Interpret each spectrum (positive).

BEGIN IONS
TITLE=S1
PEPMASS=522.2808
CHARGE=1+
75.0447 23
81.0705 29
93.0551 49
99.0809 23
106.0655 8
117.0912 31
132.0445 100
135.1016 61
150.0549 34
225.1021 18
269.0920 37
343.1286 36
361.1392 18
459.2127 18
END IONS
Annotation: Small ions: 150.0549 C8H8NO2+, 135.1016 C6H15O3+, 132.0445 C8H6NO+, 117.0912 C6H13O2+, 106.0655 C7H8N+, 99.0809 C6H11O+, 93.0551 C3H9O3+, 81.0705 C6H9+, 75.0447 C3H7O2+. RT = 6.7 min

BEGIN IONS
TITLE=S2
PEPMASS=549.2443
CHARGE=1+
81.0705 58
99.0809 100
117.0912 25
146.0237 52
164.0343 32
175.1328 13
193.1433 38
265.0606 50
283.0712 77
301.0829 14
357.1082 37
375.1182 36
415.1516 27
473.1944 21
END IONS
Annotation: Small ions: 164.0343 C8H6NO3+, 117.0912 C6H13O2+, 99.0809 C6H11O+, 81.0705 C6H9+. RT = 6.7 min

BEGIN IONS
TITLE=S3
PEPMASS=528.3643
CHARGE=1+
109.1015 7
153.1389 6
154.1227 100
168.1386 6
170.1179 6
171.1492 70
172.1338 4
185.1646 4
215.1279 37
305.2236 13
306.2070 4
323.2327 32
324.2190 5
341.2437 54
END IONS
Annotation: Small ions: 171.1492 C9H19N2O+, 170.1179 C9H16NO2+, 168.1386 C10H18NO+, 154.1227 C9H16NO+, 153.1389 C9H17N2+, 109.1015 C8H13+. Ranked ion formulas (unconfirmed): C27H50N3O7+ (score 0.15, explains 78%). RT = 6.7 min

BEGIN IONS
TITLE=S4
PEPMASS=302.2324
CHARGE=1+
81.0704 55 C6H9+
83.0860 38 C6H11+
95.0860 82 C7H11+
97.1015 33 C7H13+
106.0865 54 C4H12NO2+
109.1014 53 C8H13+
193.1226 42
209.1171 31
221.1534 38 C14H21O2+ loss of C2H11NO2
231.1380 36
235.1332 73
249.1487 85
267.1589 79
284.2581 100
END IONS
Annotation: Tentative composition C16H32NO4+. RT = 6.7 min

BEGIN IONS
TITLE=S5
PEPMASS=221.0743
90.9771 13
93.0705 2 C7H9+
109.0652 2 C7H9O+
119.0858 2 C9H11+
121.1014 2
123.0807 8 C8H11O+ loss of C3H2N2S
136.0217 2 C7H6NS+ loss of C4H7NO
150.0373 2 C8H8NS+ loss of C3H5NO
161.1324 2
163.1116 1
177.0480 11 C9H9N2S+ loss of C2H4O
179.1426 3
203.1426 2
221.0743 100 C11H13N2OS+ (precursor)
END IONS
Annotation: Tentative composition C11H13N2OS+. The call may need more than this one scan. RT = 6.8 min

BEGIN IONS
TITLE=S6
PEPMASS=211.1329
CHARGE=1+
79.0548 13 C6H7+
81.0705 54 C6H9+
91.0547 30 C7H7+
93.0703 12 C7H9+
97.0652 13 C6H9O+
105.0702 39 C8H9+
107.0858 12 C8H11+
119.0857 40 C9H11+ loss of C3H8O3
121.1013 23
123.1170 29 C9H15+ loss of C3H4O3
147.1168 100 C11H15+ loss of CH2O2 + H2O
157.1012 30 C12H13+ loss of 3 H2O
165.1273 22 C11H17O+ loss of CH2O2
175.1117 23 C12H15O+ loss of 2 H2O
END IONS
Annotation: A weak lead: FA 12:2;O2, C12H20O4, [M+H-H2O]+. RT = 6.9 min

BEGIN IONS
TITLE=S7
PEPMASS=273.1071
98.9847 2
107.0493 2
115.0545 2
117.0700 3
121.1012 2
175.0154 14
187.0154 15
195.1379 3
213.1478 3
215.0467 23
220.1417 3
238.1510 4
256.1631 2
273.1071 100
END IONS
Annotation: Small ions: 117.0700 C9H9+, 115.0545 C9H7+, 107.0493 C7H7O+. RT = 6.9 min

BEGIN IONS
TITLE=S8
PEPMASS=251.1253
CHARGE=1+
95.0496 12 C6H7O+
95.0861 9 C7H11+
109.0652 9 C7H9O+
123.0807 12 C8H11O+
135.0806 8 C9H11O+
163.0391 33
163.1120 9 C11H15O+ loss of CH5NaO3
173.1327 13
175.1119 8 C12H15O+ loss of H5NaO3
177.1279 8 C12H17O+ loss of H3NaO3
191.1432 16
215.1438 14
233.1533 22
251.1258 100 C12H20NaO4+ (precursor)
END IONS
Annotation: Composition C12H20NaO4+; not identified further. This ion alone may not settle the call. RT = 7.0 min

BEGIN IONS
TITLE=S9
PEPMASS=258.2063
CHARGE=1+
81.0704 21 C6H9+
85.0653 12 C5H9O+
95.0860 100 C7H11+
105.0337 9 C7H5O+
123.0806 13 C8H11O+
141.0910 80 C8H13O2+
159.1017 13 C8H15O3+ loss of C6H13N
163.1480 19 C12H19+ loss of C2H9NO3
177.1273 10 C12H17O+ loss of C2H11NO2
187.1481 20 C14H19+ loss of H9NO3
205.1223 35
223.1329 51
223.1676 16
241.1433 29
END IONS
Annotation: Ion C14H28NO3+, likely [M+NH4]+ of C14H24O3; structure open. A better scan would help confirm this. RT = 7.0 min

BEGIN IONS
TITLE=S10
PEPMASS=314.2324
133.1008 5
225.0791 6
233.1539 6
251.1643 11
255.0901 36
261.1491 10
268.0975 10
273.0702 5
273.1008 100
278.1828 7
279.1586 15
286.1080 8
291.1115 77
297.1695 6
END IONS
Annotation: Tentative composition C17H32NO4+. Much of the strong signal is not assigned to this ion. RT = 7.0 min

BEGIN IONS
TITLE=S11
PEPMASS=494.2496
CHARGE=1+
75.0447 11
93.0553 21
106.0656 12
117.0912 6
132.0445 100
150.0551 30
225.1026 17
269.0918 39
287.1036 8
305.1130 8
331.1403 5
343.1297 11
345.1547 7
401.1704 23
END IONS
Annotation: Small ions: 150.0551 C8H8NO2+, 132.0445 C8H6NO+, 117.0912 C6H13O2+, 106.0656 C7H8N+, 93.0553 C3H9O3+, 75.0447 C3H7O2+. RT = 7.1 min

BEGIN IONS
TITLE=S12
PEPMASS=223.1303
79.0548 11 C6H7+
81.0705 58 C6H9+
95.0860 60 C7H11+
107.0859 18 C8H11+
109.0651 11 C7H9O+
109.1015 21 C8H13+
121.1014 19
131.0859 12 C10H11+ loss of CH9NaO3
145.1012 17 C11H13+ loss of H7NaO3
147.1167 14 C11H15+ loss of H5NaO3
163.1480 11
187.1484 31
205.1586 13
223.1308 100 C11H20NaO3+ (precursor)
END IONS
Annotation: Tentative composition C11H20NaO3+. RT = 7.3 min

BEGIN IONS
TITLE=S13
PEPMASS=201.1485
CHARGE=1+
79.0548 14 C6H7+
81.0705 94 C6H9+
83.0861 31 C6H11+
91.0547 12 C7H7+
95.0861 100 C7H11+
97.1016 18 C7H13+
105.0702 18 C8H9+ loss of C3H12O3
107.0859 31 C8H11+ loss of C3H10O3
119.0858 14 C9H11+ loss of C2H10O3
121.1011 13
128.1436 20
137.1326 74 C10H17+ loss of CH2O2 + H2O
147.1169 52 C11H15+ loss of 3 H2O
201.1482 66 C11H21O3+ (precursor)
END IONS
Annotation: Ion C11H21O3+, likely [M+H]+ of C11H20O3; structure open. RT = 7.3 min.
Candidates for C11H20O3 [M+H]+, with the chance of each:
  9-acetyl pelargonic acid, CC(=O)CCCCCCCCC(=O)O 0.27
  not listed 0.73

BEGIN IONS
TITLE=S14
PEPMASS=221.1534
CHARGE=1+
81.0704 15 C6H9+
90.9772 100
93.0703 15 C7H9+
95.0496 91 C6H7O+
95.0860 19 C7H11+
107.0858 14 C8H11+
119.0855 27 C9H11+
133.1014 16 C10H13+ loss of C4H8O2
137.0962 14 C9H13O+ loss of C5H8O
161.1322 14 C12H17+ loss of C2H4O2
175.1481 39 C13H19+ loss of CH2O2
185.1331 18 C14H17+ loss of 2 H2O
203.1431 34 C14H19O+ loss of H2O
221.1534 64 C14H21O2+ (precursor)
END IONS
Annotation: Composition C14H21O2+; not identified further. May be an in-source fragment. RT = 7.5 min

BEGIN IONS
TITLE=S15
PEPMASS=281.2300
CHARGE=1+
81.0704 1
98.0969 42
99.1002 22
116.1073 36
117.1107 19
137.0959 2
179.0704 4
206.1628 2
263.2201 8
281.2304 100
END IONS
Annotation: Mass differences fit H2O to 263.2201. Small ions: 116.1073 C6H14NO+, 98.0969 C6H12N+. RT = 7.5 min

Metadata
Acquired on: Q Exactive
Run type: blank
Study: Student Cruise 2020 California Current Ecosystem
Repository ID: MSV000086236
